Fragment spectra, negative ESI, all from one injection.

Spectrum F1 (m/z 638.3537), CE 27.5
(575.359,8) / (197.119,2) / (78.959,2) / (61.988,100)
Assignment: Ranked ion formulas (unconfirmed): C26H57NO14P- (100% of fragment height).

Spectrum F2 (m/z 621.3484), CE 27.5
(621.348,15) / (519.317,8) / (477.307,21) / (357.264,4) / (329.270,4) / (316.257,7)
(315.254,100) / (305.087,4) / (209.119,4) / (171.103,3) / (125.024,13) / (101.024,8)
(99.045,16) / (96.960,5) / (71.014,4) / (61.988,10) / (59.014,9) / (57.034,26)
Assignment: Composition C30H53O13-; not identified further.

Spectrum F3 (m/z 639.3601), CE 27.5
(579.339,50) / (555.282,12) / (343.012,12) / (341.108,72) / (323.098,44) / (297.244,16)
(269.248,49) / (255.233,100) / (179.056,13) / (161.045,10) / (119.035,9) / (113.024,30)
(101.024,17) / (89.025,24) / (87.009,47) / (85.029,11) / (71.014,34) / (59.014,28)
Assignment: C30H55O14-; most likely C28H52O12 as [M+CH3COO]-. No structure assigned.

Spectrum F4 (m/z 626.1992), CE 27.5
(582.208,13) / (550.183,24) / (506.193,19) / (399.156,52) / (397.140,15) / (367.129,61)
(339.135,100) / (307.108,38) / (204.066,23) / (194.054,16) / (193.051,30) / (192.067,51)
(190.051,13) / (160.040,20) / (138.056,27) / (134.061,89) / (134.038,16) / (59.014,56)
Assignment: Fragments with one fitting formula: 138.056 C7H8NO2-, 134.061 C8H8NO-, 59.014 C2H3O2-.

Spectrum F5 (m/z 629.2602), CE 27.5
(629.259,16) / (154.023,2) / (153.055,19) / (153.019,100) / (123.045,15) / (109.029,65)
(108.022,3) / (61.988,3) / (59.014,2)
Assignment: C33H41O12-; most likely C33H42O12 as [M-H]-. No structure assigned.
Assigned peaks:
- 629.259 C33H41O12- (precursor)
- 153.055 C8H9O3-
- 153.019 C7H5O4-
- 123.045 C7H7O2-
- 109.029 C6H5O2-

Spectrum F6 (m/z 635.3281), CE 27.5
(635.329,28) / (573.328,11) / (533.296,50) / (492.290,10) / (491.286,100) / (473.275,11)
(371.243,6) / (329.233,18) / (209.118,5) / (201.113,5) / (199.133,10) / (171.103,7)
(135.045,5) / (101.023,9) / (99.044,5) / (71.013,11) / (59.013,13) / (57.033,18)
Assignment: Ion formula probably C30H51O14-.

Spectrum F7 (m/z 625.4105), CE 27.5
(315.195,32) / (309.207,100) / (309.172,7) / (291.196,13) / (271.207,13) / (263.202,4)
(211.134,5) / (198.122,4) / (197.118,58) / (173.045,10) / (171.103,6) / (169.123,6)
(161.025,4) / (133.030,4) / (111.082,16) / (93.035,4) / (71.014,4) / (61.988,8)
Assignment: Fragments with one fitting formula: 171.103 C9H15O3-, 111.082 C7H11O-.

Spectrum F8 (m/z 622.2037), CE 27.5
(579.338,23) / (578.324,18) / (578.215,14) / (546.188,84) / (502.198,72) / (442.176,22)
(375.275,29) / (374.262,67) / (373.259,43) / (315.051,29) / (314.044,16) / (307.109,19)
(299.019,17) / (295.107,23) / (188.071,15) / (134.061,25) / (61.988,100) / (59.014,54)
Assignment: Neutral losses: CO2 to 578.215. Fragments with one fitting formula: 134.061 C8H8NO-, 59.014 C2H3O2-.

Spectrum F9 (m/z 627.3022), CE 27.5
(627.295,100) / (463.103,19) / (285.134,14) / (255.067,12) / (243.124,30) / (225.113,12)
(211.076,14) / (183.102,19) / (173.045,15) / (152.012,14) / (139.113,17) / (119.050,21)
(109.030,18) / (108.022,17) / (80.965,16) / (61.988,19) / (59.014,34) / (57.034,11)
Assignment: Fragments with one fitting formula: 139.113 C9H15O-, 119.050 C8H7O-, 109.030 C6H5O2-, 59.014 C2H3O2-, 57.034 C3H5O-.

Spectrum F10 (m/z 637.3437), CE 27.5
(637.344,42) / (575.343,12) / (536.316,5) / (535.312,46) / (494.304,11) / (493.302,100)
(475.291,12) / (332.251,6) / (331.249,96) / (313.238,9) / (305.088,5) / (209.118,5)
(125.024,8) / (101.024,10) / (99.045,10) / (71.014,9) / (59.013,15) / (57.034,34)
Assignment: C30H53O14-; most likely C30H54O14 as [M-H]-. No structure assigned.

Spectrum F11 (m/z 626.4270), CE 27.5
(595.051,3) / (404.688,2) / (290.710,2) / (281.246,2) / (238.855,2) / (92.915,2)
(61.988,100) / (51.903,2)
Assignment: Ranked ion formulas (unconfirmed): C34H60NO9- (48% of fragment height).

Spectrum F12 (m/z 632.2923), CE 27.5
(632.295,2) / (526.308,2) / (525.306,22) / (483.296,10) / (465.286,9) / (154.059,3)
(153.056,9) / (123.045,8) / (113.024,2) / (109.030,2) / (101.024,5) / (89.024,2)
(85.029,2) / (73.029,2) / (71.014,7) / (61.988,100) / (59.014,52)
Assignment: Fragments with one fitting formula: 123.045 C7H7O2-, 101.024 C4H5O3-, 71.014 C3H3O2-, 59.014 C2H3O2-.

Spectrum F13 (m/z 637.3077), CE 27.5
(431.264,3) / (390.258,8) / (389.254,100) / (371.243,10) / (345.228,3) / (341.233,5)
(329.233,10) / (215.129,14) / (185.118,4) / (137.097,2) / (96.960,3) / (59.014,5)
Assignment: C29H49O15-; most likely C29H50O15 as [M-H]-. No structure assigned.

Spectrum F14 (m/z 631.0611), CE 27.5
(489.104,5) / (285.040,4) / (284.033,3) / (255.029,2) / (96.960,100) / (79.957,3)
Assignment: Likely inorganic or metal-containing ion.

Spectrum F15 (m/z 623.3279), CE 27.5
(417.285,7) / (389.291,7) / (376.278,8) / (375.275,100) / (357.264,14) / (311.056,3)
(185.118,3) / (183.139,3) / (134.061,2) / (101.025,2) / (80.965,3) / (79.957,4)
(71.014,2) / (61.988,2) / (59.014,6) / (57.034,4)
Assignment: C29H51O14-; most likely C29H52O14 as [M-H]-. No structure assigned.

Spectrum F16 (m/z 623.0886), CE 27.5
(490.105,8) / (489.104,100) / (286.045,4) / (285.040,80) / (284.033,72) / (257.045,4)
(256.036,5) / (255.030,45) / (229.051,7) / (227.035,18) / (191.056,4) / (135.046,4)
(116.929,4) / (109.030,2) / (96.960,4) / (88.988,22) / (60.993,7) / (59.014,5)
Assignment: Ion formula probably C26H23O18-.

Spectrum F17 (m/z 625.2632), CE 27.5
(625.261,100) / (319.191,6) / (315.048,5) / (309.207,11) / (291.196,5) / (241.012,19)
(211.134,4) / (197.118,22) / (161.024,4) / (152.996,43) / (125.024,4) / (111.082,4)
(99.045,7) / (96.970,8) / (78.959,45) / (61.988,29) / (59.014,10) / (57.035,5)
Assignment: Fragments with one fitting formula: 111.082 C7H11O-, 99.045 C5H7O2-, 59.014 C2H3O2-, 57.035 C3H5O-.

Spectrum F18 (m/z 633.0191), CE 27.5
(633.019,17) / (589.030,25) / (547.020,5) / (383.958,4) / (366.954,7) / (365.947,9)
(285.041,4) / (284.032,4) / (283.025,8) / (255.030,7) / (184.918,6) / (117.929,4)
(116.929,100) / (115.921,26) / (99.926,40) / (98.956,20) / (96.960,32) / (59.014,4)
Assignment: Likely inorganic or metal-containing ion.

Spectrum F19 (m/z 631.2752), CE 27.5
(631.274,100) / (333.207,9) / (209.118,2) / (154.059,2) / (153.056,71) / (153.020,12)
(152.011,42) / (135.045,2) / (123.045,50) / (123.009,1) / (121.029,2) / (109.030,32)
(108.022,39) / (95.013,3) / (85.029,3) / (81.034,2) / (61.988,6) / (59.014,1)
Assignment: Fragments with one fitting formula: 123.045 C7H7O2-, 109.030 C6H5O2-.

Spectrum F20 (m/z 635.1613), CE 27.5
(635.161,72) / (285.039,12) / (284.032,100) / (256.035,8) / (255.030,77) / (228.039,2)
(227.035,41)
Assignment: C29H31O16-; most likely C29H32O16 as [M-H]-. No structure assigned.

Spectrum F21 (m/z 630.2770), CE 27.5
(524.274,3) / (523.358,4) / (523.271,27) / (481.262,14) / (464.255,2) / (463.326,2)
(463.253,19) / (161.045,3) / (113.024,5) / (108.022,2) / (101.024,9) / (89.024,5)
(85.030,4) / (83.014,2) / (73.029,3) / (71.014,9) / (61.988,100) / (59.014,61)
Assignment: Fragments with one fitting formula: 101.024 C4H5O3-, 71.014 C3H3O2-, 59.014 C2H3O2-.

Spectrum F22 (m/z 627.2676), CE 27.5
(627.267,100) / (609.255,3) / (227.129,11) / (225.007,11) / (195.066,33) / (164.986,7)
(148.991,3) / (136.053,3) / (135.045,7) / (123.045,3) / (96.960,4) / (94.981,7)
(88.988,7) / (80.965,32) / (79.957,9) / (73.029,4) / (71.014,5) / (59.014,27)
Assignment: Fragments with one fitting formula: 73.029 C3H5O2-, 71.014 C3H3O2-, 59.014 C2H3O2-.

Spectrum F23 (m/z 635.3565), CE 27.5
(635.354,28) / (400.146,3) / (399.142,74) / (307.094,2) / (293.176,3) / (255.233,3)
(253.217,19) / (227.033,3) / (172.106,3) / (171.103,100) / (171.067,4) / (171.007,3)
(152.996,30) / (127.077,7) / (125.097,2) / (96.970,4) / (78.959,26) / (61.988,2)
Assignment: Ion formula probably C31H56O11P-.
Assigned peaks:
- 635.354 C31H56O11P- (precursor)
- 171.103 C9H15O3-
- 152.996 C3H6O5P-
- 127.077 C7H11O2-
- 78.959 O3P-

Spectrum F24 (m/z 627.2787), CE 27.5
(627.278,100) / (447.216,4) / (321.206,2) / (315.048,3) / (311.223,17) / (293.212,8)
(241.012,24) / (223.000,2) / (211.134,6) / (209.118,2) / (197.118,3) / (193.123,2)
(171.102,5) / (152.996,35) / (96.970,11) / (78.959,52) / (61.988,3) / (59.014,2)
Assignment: A weak lead: LPI 18:2;O2, C27H49O14P, [M-H]-.
Assigned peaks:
- 627.278 C27H48O14P- (precursor)
- 447.216 C21H36O8P-
- 293.212 C18H29O3-
- 211.134 C12H19O3-
- 197.118 C11H17O3-
- 193.123 C12H17O2-
- 171.102 C9H15O3-
- 152.996 C3H6O5P-
- 96.970 H2O4P-
- 78.959 O3P-
- 59.014 C2H3O2-

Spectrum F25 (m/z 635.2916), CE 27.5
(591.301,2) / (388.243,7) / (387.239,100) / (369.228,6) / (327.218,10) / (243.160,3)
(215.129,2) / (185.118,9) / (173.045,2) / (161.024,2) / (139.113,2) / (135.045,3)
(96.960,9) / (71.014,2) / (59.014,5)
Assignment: Ion formula probably C29H47O15-.

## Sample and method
Source given for the study: Canna indica
Instrument: Q Exactive
Data set: Reference metabolome of Canna indica, several tissues, redundant spectra removed
